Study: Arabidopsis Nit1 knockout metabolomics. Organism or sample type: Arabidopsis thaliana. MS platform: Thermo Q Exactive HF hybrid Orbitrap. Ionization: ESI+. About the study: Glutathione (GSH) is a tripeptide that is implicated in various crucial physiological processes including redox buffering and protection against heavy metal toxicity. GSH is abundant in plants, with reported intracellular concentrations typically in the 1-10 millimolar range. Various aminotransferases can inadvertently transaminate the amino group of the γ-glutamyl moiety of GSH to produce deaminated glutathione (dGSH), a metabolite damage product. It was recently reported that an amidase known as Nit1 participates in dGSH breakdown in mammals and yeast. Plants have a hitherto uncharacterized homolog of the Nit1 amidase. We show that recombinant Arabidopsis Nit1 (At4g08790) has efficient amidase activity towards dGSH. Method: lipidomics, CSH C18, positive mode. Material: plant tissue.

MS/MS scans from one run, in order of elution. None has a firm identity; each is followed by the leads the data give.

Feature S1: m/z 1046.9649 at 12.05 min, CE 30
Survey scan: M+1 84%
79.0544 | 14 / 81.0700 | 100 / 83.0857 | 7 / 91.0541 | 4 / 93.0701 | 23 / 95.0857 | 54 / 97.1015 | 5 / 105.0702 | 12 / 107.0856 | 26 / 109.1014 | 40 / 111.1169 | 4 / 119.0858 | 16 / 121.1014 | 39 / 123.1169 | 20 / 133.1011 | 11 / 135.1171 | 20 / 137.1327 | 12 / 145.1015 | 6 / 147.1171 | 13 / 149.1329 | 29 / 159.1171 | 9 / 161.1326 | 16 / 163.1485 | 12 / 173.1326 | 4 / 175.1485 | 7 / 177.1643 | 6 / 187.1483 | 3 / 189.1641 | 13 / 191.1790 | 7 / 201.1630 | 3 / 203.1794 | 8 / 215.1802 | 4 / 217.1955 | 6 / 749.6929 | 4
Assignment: Fragments with one fitting formula: 163.1485 C12H19+, 161.1326 C12H17+, 159.1171 C12H15+, 149.1329 C11H17+, 147.1171 C11H15+, 145.1015 C11H13+, 137.1327 C10H17+, 135.1171 C10H15+, 133.1011 C10H13+, 123.1169 C9H15+, 121.1014 C9H13+, 119.0858 C9H11+, 109.1014 C8H13+, 107.0856 C8H11+, 105.0702 C8H9+, 97.1015 C7H13+, 95.0857 C7H11+, 93.0701 C7H9+, 83.0857 C6H11+, 81.0700 C6H9+, 79.0544 C6H7+.

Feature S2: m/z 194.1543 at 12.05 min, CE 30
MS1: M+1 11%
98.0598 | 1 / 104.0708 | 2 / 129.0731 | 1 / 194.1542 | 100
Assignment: Composition C12H20NO+; not identified further. This scan alone may not settle the call.

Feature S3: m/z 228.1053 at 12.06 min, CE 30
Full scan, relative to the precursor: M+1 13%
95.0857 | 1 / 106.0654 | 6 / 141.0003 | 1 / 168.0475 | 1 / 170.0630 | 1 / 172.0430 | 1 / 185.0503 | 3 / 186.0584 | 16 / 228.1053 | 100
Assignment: Tentative formulas, best first: C11H18NO2S+ (84% of fragment height). If right, neutral C11H17NO2S, [M+H]+. Under C11H18NO2S+: peaks explained: 186.0584 C8H12NO2S+, 172.0430 C7H10NO2S+, 170.0630 C8H12NOS+, 168.0475 C8H10NOS+, 141.0003 C6H5O2S+, 106.0654 C7H8N+, 95.0857 C7H11+. Neutral losses: C3H6 to 186.0584.

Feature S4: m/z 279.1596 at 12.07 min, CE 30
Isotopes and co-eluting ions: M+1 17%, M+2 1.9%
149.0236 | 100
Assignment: [M+H]+ of C16H22O4; a weak lead is Dibutyl phthalate, CCCCOC(=O)c1ccccc1C(=O)OCCCC or something close to it. (p = 0.61).
Possible structures for C16H22O4 [M+H]+ (probability): 47% Dibutyl phthalate, CCCCOC(=O)c1ccccc1C(=O)OCCCC; 5% Diisobutyl phthalate, CC(C)COC(=O)c1ccccc1C(=O)OCC(C)C; 5% Octyl hydrogen phthalate, CCCCCCCCOC(=O)c1ccccc1C(=O)O; 43% not listed
Peak formulas, by exact mass: 149.0236 C8H5O3+

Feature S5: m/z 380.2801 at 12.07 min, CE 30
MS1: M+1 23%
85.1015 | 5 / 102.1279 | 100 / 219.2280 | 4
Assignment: Ion formula probably C22H38NO4+. (p = 0.89).
Peak formulas, by exact mass: 85.1015 C6H13+; 102.1279 C6H16N+

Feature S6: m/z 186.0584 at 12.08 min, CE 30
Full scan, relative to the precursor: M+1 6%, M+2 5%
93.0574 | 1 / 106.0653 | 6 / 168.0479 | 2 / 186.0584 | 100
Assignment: Ion formula probably C8H12NO2S+. The call may need more than this one scan. (p = 0.82).
Peak formulas, by exact mass: 93.0574 C6H7N+•; 106.0653 C7H8N+; 168.0479 C8H10NOS+; 186.0584 C8H12NO2S+ precursor

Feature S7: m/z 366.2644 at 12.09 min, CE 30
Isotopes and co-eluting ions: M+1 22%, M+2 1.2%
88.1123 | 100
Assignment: Composition C21H36NO4+; not identified further. This scan alone may not settle the call. (p = 0.92).
Peak formulas, by exact mass: 88.1123 C5H14N+

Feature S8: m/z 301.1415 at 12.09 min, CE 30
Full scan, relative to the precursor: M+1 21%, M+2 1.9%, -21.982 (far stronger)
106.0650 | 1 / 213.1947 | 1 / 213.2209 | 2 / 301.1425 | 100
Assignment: Ion formula probably C16H22NaO4+. This scan alone may not settle the call.

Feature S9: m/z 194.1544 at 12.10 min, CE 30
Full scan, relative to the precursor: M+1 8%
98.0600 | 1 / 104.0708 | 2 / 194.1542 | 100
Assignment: Ion formula probably C12H20NO+.

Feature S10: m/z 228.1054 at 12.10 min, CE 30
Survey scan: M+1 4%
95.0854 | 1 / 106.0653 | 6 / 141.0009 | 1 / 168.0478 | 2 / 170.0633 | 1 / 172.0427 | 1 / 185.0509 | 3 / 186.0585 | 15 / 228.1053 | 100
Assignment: Tentative formulas, best first: C11H18NO2S+ (100% of fragment height). If right, neutral C11H17NO2S, [M+H]+. Under C11H18NO2S+: main product ions: 186.0585 C8H12NO2S+, 172.0427 C7H10NO2S+, 170.0633 C8H12NOS+, 168.0478 C8H10NOS+, 141.0009 C6H5O2S+, 106.0653 C7H8N+, 95.0854 C7H11+. Neutral losses: C3H6 to 186.0585.

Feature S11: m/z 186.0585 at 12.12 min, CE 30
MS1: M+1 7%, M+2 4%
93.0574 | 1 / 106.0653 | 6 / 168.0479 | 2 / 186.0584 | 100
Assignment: Ion formula probably C8H12NO2S+. The call may need more than this one scan. (p = 0.81).
Peak formulas, by exact mass: 93.0574 C6H7N+•; 106.0653 C7H8N+; 168.0479 C8H10NOS+; 186.0584 C8H12NO2S+ precursor

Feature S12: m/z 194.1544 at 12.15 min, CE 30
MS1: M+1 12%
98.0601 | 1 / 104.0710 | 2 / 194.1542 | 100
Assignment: Ion formula probably C12H20NO+.

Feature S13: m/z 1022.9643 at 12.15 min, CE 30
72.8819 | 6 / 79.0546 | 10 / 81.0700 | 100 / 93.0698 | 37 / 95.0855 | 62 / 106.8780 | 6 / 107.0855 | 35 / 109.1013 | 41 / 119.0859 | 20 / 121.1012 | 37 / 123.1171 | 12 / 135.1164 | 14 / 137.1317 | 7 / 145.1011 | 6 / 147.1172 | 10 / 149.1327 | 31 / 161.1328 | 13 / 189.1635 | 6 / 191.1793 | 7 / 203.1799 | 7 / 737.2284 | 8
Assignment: Fragments with one fitting formula: 161.1328 C12H17+, 149.1327 C11H17+, 147.1172 C11H15+, 145.1011 C11H13+, 123.1171 C9H15+, 121.1012 C9H13+, 119.0859 C9H11+, 109.1013 C8H13+, 107.0855 C8H11+, 95.0855 C7H11+, 93.0698 C7H9+, 81.0700 C6H9+, 79.0546 C6H7+.

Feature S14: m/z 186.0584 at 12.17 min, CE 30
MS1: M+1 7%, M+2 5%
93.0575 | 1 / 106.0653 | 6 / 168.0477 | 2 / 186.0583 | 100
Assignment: Ion formula probably C8H12NO2S+. The call may need more than this one scan. (p = 0.82).
Peak formulas, by exact mass: 93.0575 C6H7N+•; 106.0653 C7H8N+; 168.0477 C8H10NOS+; 186.0583 C8H12NO2S+ precursor

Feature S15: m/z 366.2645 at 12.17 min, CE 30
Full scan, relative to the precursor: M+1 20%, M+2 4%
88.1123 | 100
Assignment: Composition C21H36NO4+; not identified further. This scan alone may not settle the call. (p = 0.93).
Peak formulas, by exact mass: 88.1123 C5H14N+

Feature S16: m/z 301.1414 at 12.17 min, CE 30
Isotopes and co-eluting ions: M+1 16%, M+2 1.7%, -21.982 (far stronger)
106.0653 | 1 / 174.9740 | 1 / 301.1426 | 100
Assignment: Ion formula probably C16H22NaO4+. This scan alone may not settle the call.
